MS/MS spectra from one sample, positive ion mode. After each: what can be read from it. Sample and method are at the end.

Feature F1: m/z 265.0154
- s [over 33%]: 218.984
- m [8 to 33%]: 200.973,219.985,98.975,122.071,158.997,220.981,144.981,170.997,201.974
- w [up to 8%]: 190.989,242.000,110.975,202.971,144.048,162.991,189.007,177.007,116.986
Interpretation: Reads as inorganic or metal-containing ion. (p = 0.80). It comes off at 0.2 min.

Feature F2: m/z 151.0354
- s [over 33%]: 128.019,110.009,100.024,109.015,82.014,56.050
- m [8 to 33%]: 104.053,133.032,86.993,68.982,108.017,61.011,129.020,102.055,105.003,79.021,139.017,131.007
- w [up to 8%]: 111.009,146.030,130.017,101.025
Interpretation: Reads as magnesium adduct ion (MgC5H7N2O2+). This scan alone may not settle the call. (p = 0.77). It comes off at 0.3 min.

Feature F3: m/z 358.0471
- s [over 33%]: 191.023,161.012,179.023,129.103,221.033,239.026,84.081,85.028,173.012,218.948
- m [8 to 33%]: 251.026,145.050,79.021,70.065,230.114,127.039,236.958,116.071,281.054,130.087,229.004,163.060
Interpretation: Mass differences fit C5H7NO3 to 229.004. Low-mass fragments fit 129.103 C6H13N2O+, 85.028 C4H5O2+, 84.081 C5H10N+. Commonly read as 84.081 (lysine or pipecolate immonium), though other structures fit. It comes off at 0.3 min.

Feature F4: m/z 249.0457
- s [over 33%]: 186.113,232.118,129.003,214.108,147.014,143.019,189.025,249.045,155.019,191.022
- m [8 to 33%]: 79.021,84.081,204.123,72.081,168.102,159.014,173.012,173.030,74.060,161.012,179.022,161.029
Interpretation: Mass differences fit C2H4O2 to 189.025. It comes off at 0.3 min.

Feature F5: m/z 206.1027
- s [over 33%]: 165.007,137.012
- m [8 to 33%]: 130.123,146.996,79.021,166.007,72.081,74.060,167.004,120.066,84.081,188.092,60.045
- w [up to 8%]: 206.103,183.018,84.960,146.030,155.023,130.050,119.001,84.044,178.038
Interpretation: Ion formula probably C8H16NO5+. Another ion of the same compound would help confirm this. Much of the strong signal is not assigned to this ion. It comes off at 0.2 min.

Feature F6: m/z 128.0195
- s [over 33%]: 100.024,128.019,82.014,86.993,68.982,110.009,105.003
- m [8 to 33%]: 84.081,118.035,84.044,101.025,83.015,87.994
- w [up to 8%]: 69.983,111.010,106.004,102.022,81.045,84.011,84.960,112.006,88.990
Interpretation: Reads as magnesium adduct ion (MgC3H6NO3+). (p = 0.69). It comes off at 0.2 min.

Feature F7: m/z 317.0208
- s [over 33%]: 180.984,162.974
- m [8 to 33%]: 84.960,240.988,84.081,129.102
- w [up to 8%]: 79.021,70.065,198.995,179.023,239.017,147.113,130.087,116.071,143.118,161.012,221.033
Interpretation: Low-mass fragments fit 84.081 C5H10N+, 70.065 C4H8N+. It comes off at 0.3 min.

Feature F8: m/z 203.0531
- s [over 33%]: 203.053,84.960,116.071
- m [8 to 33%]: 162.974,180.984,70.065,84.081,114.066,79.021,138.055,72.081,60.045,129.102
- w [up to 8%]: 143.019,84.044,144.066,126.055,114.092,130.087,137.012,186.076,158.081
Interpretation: Low-mass fragments fit 138.055 C7H8NO2+, 84.044 C4H6NO+, 60.045 C2H6NO+. It comes off at 0.3 min.
